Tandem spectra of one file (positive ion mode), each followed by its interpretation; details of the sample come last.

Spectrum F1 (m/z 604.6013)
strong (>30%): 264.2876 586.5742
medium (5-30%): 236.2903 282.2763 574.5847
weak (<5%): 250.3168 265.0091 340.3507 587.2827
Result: Ion formula probably C40H78NO2+. A better scan would help confirm this. Some main peaks are unassigned, so the spectrum may be mixed. Retention time: 24.3 min.

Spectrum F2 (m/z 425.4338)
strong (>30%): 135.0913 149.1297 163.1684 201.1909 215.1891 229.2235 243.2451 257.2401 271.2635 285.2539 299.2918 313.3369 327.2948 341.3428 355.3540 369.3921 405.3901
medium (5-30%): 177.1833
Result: Ion formula probably C28H57O2+. Some main peaks are unassigned, so the spectrum may be mixed. Retention time: 24.1 min.

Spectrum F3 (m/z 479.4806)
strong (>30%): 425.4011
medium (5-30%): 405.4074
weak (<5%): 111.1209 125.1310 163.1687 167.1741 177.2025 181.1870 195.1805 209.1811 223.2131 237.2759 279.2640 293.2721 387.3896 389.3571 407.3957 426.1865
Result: Ion formula probably C32H63O2+. This ion alone may not settle the call. Some main peaks are unassigned, so the spectrum may be mixed. Retention time: 24.1 min.

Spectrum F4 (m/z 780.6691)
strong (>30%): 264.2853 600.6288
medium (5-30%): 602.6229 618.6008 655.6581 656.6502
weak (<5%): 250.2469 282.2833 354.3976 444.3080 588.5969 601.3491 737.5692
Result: Composition C47H90NO7+; not identified further. A better scan would help confirm this. Retention time: 23.9 min.

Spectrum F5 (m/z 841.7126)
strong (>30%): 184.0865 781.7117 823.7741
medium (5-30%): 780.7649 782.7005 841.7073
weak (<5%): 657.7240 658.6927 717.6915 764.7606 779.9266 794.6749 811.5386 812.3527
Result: Likely the lipid SM 44:2;O2 (C49H97N2O6P, [M+H]+). A better scan would help confirm this. Retention time: 24.0 min.

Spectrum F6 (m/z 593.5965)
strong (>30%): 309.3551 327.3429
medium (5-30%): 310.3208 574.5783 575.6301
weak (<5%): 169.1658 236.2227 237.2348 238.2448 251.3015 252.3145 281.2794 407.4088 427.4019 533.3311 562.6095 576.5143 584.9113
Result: Ion formula probably C38H77N2O2+. A better scan would help confirm this. Some main peaks are unassigned, so the spectrum may be mixed. Retention time: 23.9 min.

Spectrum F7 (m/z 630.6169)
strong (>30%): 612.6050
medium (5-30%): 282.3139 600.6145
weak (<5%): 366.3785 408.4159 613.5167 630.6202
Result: Likely formula C42H81NO3 ([M+H-H2O]+, ion C42H80NO2+). A better scan would help confirm this. Retention time: 24.3 min.
Peak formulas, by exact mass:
  m/z 630.6202 C42H80NO2+ (precursor)
  m/z 612.6050 C42H78NO+ (H2O lost)

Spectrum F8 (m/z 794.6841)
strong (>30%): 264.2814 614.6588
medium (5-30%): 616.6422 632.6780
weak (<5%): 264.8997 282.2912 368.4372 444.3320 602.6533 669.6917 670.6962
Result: Likely formula C48H93NO8 ([M+H-H2O]+, ion C48H92NO7+). Likely class: Sphingolipids. A better scan would help confirm this. Retention time: 24.3 min.
Peak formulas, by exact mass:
  m/z 614.6588 C43H84N+ (C5H8O7 lost)

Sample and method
Source: Homo sapiens
Preparation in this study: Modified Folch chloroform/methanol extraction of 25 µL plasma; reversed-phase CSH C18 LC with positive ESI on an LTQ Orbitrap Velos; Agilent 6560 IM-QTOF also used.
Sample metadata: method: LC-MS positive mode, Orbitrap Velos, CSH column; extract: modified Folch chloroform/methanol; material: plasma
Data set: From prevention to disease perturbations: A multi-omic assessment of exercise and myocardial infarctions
